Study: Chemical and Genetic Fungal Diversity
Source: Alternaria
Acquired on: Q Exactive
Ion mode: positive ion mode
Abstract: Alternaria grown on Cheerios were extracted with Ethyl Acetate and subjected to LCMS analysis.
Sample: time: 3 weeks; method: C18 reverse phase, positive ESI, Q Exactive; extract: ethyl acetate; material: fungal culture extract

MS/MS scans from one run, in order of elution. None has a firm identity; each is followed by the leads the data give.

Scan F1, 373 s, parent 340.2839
57.070 5 C4H9+
60.045 9 C2H6NO+
62.060 100 C2H8NO+
67.054 16 C5H7+
69.070 9 C5H9+
71.086 7 C5H11+
79.054 5 C6H7+
81.070 16 C6H9+
83.085 9 C6H11+
91.054 5 C7H7+
93.070 9 C7H9+
95.085 14 C7H11+
97.101 7 C7H13+
99.080 5 C6H11O+
107.085 7 C8H11+
109.101 9 C8H13+
121.101 7
133.101 9
135.117 10 C10H15+
147.117 5
149.132 7 C11H17+ (C9H21NO3 lost)
174.055 6
196.133 5 C11H18NO2+ (C9H20O lost)
219.028 13
262.252 5 C18H32N+ (C2H6O3 lost)
279.231 5 C18H31O2+ (C2H7NO lost)
280.262 5 C18H34NO+ (C2H4O2 lost)
286.083 14
298.274 7 C18H36NO2+ (C2H2O lost)
312.159 69
313.162 12
322.144 15
322.273 59 C20H36NO2+ (H2O lost)
323.256 5
323.278 5
340.285 59 C20H38NO3+ (precursor)
Which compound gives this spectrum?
Ion C20H38NO3+, likely [M+H]+ of C20H37NO3; structure open. (p = 0.86)

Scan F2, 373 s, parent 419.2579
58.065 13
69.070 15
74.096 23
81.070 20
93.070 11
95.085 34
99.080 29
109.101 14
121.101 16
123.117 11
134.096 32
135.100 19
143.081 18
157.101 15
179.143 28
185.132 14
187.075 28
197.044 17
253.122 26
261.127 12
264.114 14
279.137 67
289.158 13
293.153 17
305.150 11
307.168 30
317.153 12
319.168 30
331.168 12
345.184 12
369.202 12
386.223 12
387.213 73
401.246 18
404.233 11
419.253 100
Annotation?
Small ions: 157.101 C12H13+, 143.081 C6H11N2O2+, 134.096 C9H12N+, 123.117 C9H15+, 109.101 C8H13+, 99.080 C6H11O+, 95.085 C7H11+, 93.070 C7H9+, 81.070 C6H9+, 74.096 C4H12N+, 69.070 C5H9+, 58.065 C3H8N+. Formula: undetermined. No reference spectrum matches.

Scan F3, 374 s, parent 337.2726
55.054 17 C4H7+
57.034 16 C3H5O+
57.070 7 C4H9+
62.060 5
67.054 41 C5H7+
69.070 34 C5H9+
79.054 9 C6H7+
81.070 55 C6H9+
83.085 23 C6H11+
91.054 8 C7H7+
93.070 15 C7H9+
95.085 47 C7H11+
97.065 5 C6H9O+
97.101 14 C7H13+
105.070 8 C8H9+
107.085 13 C8H11+
109.101 24 C8H13+
111.044 15 C6H7O2+
119.085 9 C9H11+
121.101 12
123.117 12 C9H15+
129.054 5 C6H9O3+
133.101 11
135.117 9 C10H15+
137.132 5 C10H17+
147.117 14
149.132 8 C11H17+ (C10H20O3 lost)
161.132 5 C12H17+ (C9H20O3 lost)
212.972 5
226.951 7
240.966 22
263.236 5 C18H31O+ (C3H6O2 lost)
277.183 6
281.993 5
319.227 6
337.273 100 C21H37O3+ (precursor)
What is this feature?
Tentatively the lipid MG 18:2 (C21H38O4, [M+H-H2O]+). (p = 0.69)
